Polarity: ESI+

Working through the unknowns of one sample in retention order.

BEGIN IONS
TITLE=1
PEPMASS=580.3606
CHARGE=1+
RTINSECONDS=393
86.0965 14 C5H12N+
104.1070 18 C5H14NO+
125.0000 4 C2H6O4P+
184.0735 100 C5H15NO4P+
185.0772 4
580.3607 4 precursor
END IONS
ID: Ion C28H55NO9P+, likely [M+H]+ of C28H54NO9P; structure open. Confidence 0.93.

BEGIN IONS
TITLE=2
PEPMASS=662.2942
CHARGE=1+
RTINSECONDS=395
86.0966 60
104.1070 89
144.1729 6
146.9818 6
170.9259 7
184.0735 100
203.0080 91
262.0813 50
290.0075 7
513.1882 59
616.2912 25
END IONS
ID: Mass differences fit CH2O2 to 616.2912. By mass alone: 104.1070 C5H14NO+, 86.0966 C5H12N+. Possible markers: 104.1070 (choline).

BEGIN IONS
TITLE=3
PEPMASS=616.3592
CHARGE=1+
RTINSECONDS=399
59.0496 5 C3H7O+
71.0495 7 C4H7O+
86.0966 53 C5H12N+
95.0852 4 C7H11+
99.0441 5 C5H7O2+
104.1070 4
146.9818 39 C2H5NaO4P+
234.9509 7
411.3098 5
433.2928 100 C24H42NaO5+ (C5H14NO4P lost)
434.2957 6
557.2864 47 C26H47NaO9P+ (C3H9N lost)
558.2901 6
616.3595 6 precursor
END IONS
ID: Tentatively the lipid PC 21:1;O (C29H56NO9P, [M+Na]+). Confidence 0.58.

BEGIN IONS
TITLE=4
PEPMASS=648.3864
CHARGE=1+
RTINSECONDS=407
86.0965 18 C5H12N+
104.1070 12 C5H14NO+
125.0000 5 C2H6O4P+
146.9818 10
184.0734 100 C5H15NO4P+
341.3060 2
487.2796 4
546.3511 2
648.3875 2 precursor
END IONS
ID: Ion C32H59NO10P+, likely [M+H]+ of C32H58NO10P; structure open. Class: Glycerophospholipids. Confidence 0.70.

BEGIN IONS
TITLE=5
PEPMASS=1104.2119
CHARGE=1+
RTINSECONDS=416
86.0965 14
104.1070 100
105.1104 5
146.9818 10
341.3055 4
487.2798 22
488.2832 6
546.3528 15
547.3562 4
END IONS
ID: By mass alone: 104.1070 C5H14NO+, 86.0965 C5H12N+. Possible markers: 104.1070 (choline).

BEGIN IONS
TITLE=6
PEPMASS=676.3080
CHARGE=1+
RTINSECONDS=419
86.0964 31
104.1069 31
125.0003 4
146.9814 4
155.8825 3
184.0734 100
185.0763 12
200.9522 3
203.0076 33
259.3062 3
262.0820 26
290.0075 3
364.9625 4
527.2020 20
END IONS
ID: By mass alone: 104.1069 C5H14NO+, 86.0964 C5H12N+. Possible markers: 104.1069 (choline).

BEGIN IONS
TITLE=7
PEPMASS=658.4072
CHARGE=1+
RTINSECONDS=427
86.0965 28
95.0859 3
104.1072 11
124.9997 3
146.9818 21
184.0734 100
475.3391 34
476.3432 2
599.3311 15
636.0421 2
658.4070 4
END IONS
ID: By mass alone: 104.1072 C5H14NO+, 86.0965 C5H12N+.

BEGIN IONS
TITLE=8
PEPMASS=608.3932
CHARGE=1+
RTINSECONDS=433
60.0814 4
86.0965 13 C5H12N+
104.1070 14 C5H14NO+
125.0000 5 C2H6O4P+
184.0735 100 C5H15NO4P+
200.9528 4
608.3943 3 precursor
END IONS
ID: Tentatively the lipid PC 22:1;O (C30H58NO9P, [M+H]+). Confidence 0.52.

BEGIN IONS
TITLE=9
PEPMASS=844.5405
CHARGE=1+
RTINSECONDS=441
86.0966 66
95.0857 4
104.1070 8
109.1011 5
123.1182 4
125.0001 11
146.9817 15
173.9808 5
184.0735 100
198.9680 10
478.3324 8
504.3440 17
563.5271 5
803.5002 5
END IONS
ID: By mass alone: 104.1070 C5H14NO+, 86.0966 C5H12N+.

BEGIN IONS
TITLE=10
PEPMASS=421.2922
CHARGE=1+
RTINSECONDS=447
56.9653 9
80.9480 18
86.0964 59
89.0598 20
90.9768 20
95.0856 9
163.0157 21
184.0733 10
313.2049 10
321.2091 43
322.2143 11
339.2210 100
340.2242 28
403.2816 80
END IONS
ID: Mass differences fit H2O to 403.2816. By mass alone: 95.0856 C7H11+, 89.0598 C4H9O2+, 86.0964 C5H12N+. Possible markers: 89.0598 (polyethylene glycol unit).

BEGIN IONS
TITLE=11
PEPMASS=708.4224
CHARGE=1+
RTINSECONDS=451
60.0813 3
86.0964 20 C5H12N+
124.9998 5
146.9817 8 C2H5NaO4P+
184.0733 100
185.0770 16
186.0782 4
525.3550 15
526.3566 3
649.3505 6 C33H55NaO9P+ (C3H9N lost)
END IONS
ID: Best ion formula, uncertain: C36H64NNaO9P+. Confidence 0.65.

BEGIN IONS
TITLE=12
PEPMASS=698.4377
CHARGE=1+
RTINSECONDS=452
86.0965 22 C5H12N+
124.9996 6
146.9817 10 C2H5NaO4P+
184.0733 100
185.0761 3
515.3701 15
639.3597 5
END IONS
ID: Best ion formula, uncertain: C35H66NNaO9P+. This scan alone may not settle the call. Confidence 0.69.

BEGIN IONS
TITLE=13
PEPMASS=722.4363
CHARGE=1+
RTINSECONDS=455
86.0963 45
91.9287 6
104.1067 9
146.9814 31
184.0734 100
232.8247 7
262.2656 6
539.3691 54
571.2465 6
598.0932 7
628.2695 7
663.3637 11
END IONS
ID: Tentative formulas, best first: C37H66NNaO9P+ (75% of fragment height). Mass differences fit C3H9N to 663.3637. By mass alone: 104.1067 C5H14NO+, 86.0963 C5H12N+.

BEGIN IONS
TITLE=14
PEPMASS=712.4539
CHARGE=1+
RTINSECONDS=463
60.0813 2
86.0966 16 C5H12N+
125.0001 3
146.9819 3
184.0733 100 C5H15NO4P+
373.2125 15 C19H34O5P+
529.3829 6
653.3793 2
END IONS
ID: Ion formula C38H67NO9P+; adduct and structure open. This scan alone may not settle the call. Confidence 0.92.

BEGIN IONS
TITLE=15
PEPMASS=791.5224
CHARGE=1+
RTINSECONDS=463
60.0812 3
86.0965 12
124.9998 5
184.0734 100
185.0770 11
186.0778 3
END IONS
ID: Best ion formula, uncertain: C41H77NO11P+. The selected precursor is its M+1 isotope peak. Confidence 0.59.

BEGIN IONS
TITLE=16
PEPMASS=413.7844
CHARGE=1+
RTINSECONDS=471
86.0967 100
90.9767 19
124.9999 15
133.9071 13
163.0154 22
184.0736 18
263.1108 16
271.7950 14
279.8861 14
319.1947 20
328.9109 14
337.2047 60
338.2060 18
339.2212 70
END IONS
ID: By mass alone: 86.0967 C5H12N+.

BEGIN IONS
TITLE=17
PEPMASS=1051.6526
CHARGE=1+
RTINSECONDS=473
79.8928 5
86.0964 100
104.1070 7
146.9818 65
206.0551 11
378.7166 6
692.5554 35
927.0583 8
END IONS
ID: By mass alone: 104.1070 C5H14NO+, 86.0964 C5H12N+. Possible markers: 86.0964 (leucine or isoleucine immonium).

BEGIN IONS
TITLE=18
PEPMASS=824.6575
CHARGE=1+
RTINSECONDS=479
57.0704 2
86.0966 28 C5H12N+
124.9999 5 C2H6O4P+
146.9819 27
162.9559 4
184.0734 100 C5H15NO4P+
185.0770 4
END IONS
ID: Likely the lipid PC O-40:4 (C48H90NO7P, [M+H]+). Confidence 0.89.

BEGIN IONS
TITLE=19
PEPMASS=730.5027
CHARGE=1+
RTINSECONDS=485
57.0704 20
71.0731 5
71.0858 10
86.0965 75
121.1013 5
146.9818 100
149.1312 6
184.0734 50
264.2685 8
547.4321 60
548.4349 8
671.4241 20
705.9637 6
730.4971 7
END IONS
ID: By mass alone: 121.1013 C9H13+, 86.0965 C5H12N+, 71.0858 C5H11+, 57.0704 C4H9+.

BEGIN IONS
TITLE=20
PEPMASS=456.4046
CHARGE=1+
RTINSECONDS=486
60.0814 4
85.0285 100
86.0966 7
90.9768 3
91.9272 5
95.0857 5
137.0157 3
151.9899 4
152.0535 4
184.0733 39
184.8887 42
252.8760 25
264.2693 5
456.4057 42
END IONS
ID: By mass alone: 86.0966 C5H12N+, 85.0285 C4H5O2+. Possible markers: 85.0285 (the acylcarnitine marker).

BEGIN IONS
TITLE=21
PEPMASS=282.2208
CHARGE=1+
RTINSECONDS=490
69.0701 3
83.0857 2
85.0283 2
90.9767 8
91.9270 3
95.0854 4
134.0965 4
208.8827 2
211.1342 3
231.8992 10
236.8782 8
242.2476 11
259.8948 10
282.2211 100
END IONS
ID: By mass alone: 134.0965 C9H12N+, 95.0854 C7H11+, 83.0857 C6H11+, 69.0701 C5H9+.

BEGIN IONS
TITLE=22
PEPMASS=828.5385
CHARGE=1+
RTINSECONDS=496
86.0965 23 C5H12N+
124.9997 4
146.9817 11
184.0733 100 C5H15NO4P+
185.0781 5
END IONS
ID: Best ion formula, uncertain: C44H79NO11P+. Confidence 0.87.

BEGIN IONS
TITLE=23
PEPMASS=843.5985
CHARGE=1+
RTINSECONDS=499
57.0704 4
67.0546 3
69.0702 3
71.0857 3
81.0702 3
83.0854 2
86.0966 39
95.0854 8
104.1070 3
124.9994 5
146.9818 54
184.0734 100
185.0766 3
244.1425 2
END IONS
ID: By mass alone: 95.0854 C7H11+, 86.0966 C5H12N+.

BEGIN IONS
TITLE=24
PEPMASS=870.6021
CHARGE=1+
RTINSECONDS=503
57.0704 4 C4H9+
67.0545 4
71.0732 4
71.0858 5 C5H11+
81.0701 9 C6H9+
86.0965 45 C5H12N+
93.0696 3
124.9998 8
146.9818 57 C2H5NaO4P+
184.0733 100
185.0764 3
363.8985 2
465.5152 2
687.5331 7
END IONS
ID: Best ion formula, uncertain: C49H86NNaO8P+. Confidence 0.83.

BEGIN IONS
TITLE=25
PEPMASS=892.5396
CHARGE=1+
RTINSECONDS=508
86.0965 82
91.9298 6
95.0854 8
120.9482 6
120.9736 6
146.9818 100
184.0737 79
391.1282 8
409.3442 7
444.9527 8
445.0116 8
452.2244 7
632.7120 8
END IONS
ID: By mass alone: 95.0854 C7H11+, 86.0965 C5H12N+.

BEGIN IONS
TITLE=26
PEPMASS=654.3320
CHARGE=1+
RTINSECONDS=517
57.0703 31 C4H9+
83.0494 16 C5H7O+
86.9867 5
104.1068 28
147.1167 25 C11H15+
194.8306 5
238.9509 5 C5H5O7P2+
302.9218 5
337.0227 36 C11H15O8P2+
393.0864 28 C15H23O8P2+
525.1739 5
586.0083 6
637.3043 100 C33H51O8P2+ (NH3 lost)
638.3055 17
END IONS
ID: Best ion formula, uncertain: C33H54NO8P2+. Confidence 0.74.

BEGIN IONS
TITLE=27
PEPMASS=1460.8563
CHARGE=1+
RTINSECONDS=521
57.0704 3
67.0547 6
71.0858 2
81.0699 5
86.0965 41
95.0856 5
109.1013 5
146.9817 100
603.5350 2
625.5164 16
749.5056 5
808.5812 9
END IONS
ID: By mass alone: 109.1013 C8H13+, 95.0856 C7H11+, 86.0965 C5H12N+, 81.0699 C6H9+, 67.0547 C5H7+. Possible markers: 86.0965 (leucine or isoleucine immonium).

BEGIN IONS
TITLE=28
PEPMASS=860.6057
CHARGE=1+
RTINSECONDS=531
57.0703 7 C4H9+
67.0544 5 C5H7+
79.0542 6 C6H7+
85.1012 7 C6H13+
86.0964 80 C5H12N+
95.0851 9 C7H11+
146.9813 68
155.9945 6
184.0731 100 C5H15NO4P+
185.0770 7
346.7796 8
406.2131 6 C22H33NO4P+
496.0175 6
END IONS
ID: Best ion formula, uncertain: C46H87NO11P+. Confidence 0.61.

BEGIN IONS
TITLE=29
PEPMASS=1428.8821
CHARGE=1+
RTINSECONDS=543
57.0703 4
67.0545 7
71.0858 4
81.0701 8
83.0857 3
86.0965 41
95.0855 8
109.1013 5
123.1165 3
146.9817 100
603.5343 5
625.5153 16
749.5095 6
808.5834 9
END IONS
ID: By mass alone: 95.0855 C7H11+, 86.0965 C5H12N+, 81.0701 C6H9+, 67.0545 C5H7+. Possible markers: 86.0965 (leucine or isoleucine immonium).
